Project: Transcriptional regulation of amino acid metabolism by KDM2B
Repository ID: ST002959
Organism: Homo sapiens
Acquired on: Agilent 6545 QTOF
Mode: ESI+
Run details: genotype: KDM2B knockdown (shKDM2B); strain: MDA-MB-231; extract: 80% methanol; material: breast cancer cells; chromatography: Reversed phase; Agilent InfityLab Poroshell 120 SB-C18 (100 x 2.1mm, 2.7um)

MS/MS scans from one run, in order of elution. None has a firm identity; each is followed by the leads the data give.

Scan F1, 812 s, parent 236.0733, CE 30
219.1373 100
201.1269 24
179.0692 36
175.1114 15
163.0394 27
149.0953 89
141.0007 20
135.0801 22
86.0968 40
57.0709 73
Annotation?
Tentative composition C12H14NO2S+. This scan alone may not settle the call.

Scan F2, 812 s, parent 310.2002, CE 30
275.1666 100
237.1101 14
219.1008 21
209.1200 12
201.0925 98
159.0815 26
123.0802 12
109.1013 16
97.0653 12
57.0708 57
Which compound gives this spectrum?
Ion C17H28NO4+, likely [M+NH4]+ of C17H24O4; structure open.

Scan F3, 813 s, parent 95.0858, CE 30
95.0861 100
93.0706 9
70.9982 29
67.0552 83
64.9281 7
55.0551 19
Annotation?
Mass differences fit C2H4 to 67.0552. Low-mass fragments fit 93.0706 C7H9+.

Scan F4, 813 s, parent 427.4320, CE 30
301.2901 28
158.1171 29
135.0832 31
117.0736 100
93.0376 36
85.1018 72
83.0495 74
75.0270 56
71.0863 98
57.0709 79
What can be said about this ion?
Low-mass fragments fit 85.1018 C6H13+, 83.0495 C5H7O+.

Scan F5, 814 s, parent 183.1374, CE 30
141.9582 31
137.1329 45 C10H17+
123.0803 24 C8H11O+
113.9640 40
105.0336 22
95.0862 80 C7H11+
81.0706 100 C6H9+
72.9379 23
69.0707 17 C5H9+
67.0552 24 C5H7+
Annotation?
Ion C11H19O2+, likely [M+H]+ of C11H18O2; structure open.

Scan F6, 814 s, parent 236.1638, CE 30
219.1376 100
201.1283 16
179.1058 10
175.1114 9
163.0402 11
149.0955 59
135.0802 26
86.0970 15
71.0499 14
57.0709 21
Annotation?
Ion C14H22NO2+, likely [M+NH4]+ of C14H18O2; structure open.

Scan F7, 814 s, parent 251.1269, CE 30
251.1283 100 C14H19O4+ (precursor)
219.0486 26
205.1229 43 C13H17O2+
195.0651 53 C10H11O4+
177.1264 86
149.0594 23 C9H9O2+
98.9844 71
97.0654 23 C6H9O+
81.0706 19 C6H9+
57.0709 79 C4H9+
Identity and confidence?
Ion C14H19O4+, likely [M+H]+ of C14H18O4; structure open.

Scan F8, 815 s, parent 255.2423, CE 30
255.2433 66 C15H31N2O+ (precursor)
225.0422 13
199.0979 39
181.0861 30
161.0965 32
83.0861 11 C6H11+
73.0402 100 C2H5N2O+
69.0706 10 C5H9+
61.0406 14
57.0709 23 C4H9+
What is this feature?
Tentative composition C15H31N2O+. This spectrum alone may not be enough to confirm it.

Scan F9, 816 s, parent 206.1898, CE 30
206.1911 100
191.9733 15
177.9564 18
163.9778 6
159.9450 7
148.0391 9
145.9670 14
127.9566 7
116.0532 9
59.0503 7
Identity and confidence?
No annotation.

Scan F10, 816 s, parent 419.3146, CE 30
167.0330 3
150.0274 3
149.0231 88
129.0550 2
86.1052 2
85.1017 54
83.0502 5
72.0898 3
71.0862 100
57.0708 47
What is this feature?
Low-mass fragments fit 85.1017 C6H13+, 71.0862 C5H11+.

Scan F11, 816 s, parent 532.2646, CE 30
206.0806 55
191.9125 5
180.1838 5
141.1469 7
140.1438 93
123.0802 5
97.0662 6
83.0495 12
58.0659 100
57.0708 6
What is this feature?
Low-mass fragments fit 140.1438 C9H18N+, 83.0495 C5H7O+.

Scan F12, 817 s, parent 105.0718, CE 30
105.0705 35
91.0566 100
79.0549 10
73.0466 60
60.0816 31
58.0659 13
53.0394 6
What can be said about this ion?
Mass differences fit CH4O to 73.0466. Low-mass fragments fit 79.0549 C6H7+.

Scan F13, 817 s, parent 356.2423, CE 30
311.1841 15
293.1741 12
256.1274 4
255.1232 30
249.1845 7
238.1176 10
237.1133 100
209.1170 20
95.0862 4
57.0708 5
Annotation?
Tentative composition C19H34NO5+. This spectrum alone may not be enough to confirm it. Some main peaks are unassigned, so the spectrum may be mixed.

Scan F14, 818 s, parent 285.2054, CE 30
267.1964 100 C16H27O3+
249.1845 72
123.0802 14 C8H11O+
121.1022 16 C9H13+
109.1013 13 C8H13+
107.0858 11 C8H11+
95.0862 17 C7H11+
83.0861 13 C6H11+
81.0706 11 C6H9+
71.0498 14 C4H7O+
Which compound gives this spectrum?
Ion C16H29O4+, likely [M+H]+ of C16H28O4; structure open.

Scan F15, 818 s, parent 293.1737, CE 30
293.1737 28 C17H25O4+ (precursor)
276.1751 14
237.1134 100 C13H17O4+
219.0999 18
209.1169 78 C12H17O3+
191.1063 15 C12H15O2+
181.0495 33 C9H9O4+
171.1382 17 C10H19O2+
149.0229 30 C8H5O3+
57.0708 28 C4H9+
Annotation?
Ion C17H25O4+, likely [M+H]+ of C17H24O4; structure open. This scan alone may not settle the call.

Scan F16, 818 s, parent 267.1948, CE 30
267.1963 81 C16H27O3+ (precursor)
249.1843 100
136.0624 43
123.0800 26 C8H11O+
109.1014 26 C8H13+
95.0862 38 C7H11+
85.0653 18 C5H9O+
83.0862 25 C6H11+
81.0706 25 C6H9+
71.0499 19 C4H7O+
Identity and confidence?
The ion is C16H27O3+.

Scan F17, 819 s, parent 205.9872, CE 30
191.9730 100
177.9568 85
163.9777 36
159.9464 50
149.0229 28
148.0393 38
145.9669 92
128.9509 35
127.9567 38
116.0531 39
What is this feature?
Reads as inorganic or metal-containing ion.

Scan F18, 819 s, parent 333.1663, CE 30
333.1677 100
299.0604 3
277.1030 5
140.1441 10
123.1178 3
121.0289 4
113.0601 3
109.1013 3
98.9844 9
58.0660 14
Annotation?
Tentative composition C17H26NaO5+. Another ion of the same compound would help confirm this.

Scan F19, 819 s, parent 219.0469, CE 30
201.1278 11
163.0751 11
149.0945 12
141.0007 100 C6H5O2S+ (piece *S(=O)(=O)c1ccccc1)
137.1064 17
135.0803 26
105.0448 12
95.0501 16 C6H7O+
57.0709 12
53.0395 26 C4H5+
What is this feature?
Likely Diphenylsulfone, O=S(=O)(c1ccccc1)c1ccccc1 (C12H10O2S, [M+H]+). Class: Benzene and substituted derivatives.
Structure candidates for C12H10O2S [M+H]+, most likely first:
  Diphenylsulfone, O=S(=O)(c1ccccc1)c1ccccc1: 0.88
  something else: 0.12

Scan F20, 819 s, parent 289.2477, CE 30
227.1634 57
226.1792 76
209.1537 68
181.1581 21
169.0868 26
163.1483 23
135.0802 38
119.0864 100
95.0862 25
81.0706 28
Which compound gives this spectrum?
Low-mass fragments fit 81.0706 C6H9+.

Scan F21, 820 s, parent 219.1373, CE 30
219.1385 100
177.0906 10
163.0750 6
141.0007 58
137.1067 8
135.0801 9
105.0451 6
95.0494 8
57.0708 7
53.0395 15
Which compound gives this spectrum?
The ion is C14H19O2+. Another ion of the same compound would help confirm this.

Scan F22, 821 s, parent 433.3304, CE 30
149.0229 74 C8H5O3+
133.0864 8
123.0802 4
99.0451 5 C5H7O2+
97.0653 5 C6H9O+
89.0604 12
85.1016 66 C6H13+
83.0495 4
71.0862 100 C5H11+
57.0708 59 C4H9+
Identity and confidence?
Ion C27H45O4+, likely [M+H]+ of C27H44O4; structure open. Class: Benzene and substituted derivatives.
Structure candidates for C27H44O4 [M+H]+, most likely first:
  CC(C)CCCCCCCOC(=O)c1ccccc1C(=O)OCCCCCCC(C)C: 0.14
  2-O-decyl 1-O-nonyl benzene-1,2-dicarboxylate, CCCCCCCCCCOC(=O)c1ccccc1C(=O)OCCCCCCCCC: 0.09
  something else: 0.77

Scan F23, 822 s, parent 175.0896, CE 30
175.0894 12 C7H15N2OS+ (precursor)
130.0325 93 C5H8NOS+
117.9799 10
116.9727 6
115.9642 6
114.9570 12
113.9639 10
98.9599 4
88.0221 100 C3H6NS+
72.9378 5
Identity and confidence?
Ion C7H15N2OS+, likely [M+H]+ of C7H14N2OS; structure open.
Structure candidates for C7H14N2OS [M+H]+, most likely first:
  N,N-dimethylmorpholine-4-carbothioamide, CN(C)C(=S)N1CCOCC1: 0.36
  something else: 0.64

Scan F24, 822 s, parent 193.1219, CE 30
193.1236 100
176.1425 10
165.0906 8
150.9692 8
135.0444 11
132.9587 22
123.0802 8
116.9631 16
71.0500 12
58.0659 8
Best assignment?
Ion C12H17O2+, likely [M+H]+ of C12H16O2; structure open.

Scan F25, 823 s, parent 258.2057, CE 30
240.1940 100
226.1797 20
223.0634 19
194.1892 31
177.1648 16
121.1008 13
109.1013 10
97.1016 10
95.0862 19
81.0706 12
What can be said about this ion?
The ion is C14H28NO3+.

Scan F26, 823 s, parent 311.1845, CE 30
293.1741 3
255.1235 10 C13H19O5+
238.1137 6
237.1135 100 C13H17O4+
210.1213 5
209.1171 96 C12H17O3+
181.0494 5 C9H9O4+
153.0543 3
57.0708 8 C4H9+
Identity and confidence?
Ion C17H27O5+, likely [M+H]+ of C17H26O5; structure open.

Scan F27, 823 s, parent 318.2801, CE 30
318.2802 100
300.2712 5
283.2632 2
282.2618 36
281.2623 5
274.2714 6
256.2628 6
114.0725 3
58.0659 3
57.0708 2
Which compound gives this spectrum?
Mass differences fit H2O to 300.2712.

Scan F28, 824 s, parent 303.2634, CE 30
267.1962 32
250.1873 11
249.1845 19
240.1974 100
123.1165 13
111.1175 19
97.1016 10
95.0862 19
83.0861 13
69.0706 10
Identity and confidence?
Low-mass fragments fit 111.1175 C8H15+, 97.1016 C7H13+, 95.0862 C7H11+, 83.0861 C6H11+, 69.0706 C5H9+.

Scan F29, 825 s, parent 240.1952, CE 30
240.1977 100 C14H26NO2+ (precursor)
221.1889 48
194.1894 100
177.1645 47 C13H21+
121.1010 42 C9H13+
97.1017 36 C7H13+
95.0862 65 C7H11+
83.0862 32 C6H11+
81.0707 40 C6H9+
73.0403 28
What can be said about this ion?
The ion is C14H26NO2+. Another ion of the same compound would help confirm this.

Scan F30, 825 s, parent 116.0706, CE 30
116.0708 39 C5H10NO2+ (precursor)
102.9706 7
88.0760 35 C4H10NO+
84.9603 100
84.0453 25 C4H6NO+
72.0451 16 C3H6NO+
71.0862 11
70.0661 100 C4H8N+
57.0708 8 C4H9+
56.0506 8 C3H6N+
What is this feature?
Ion C5H10NO2+, likely [M+H]+ of C5H9NO2; structure open.
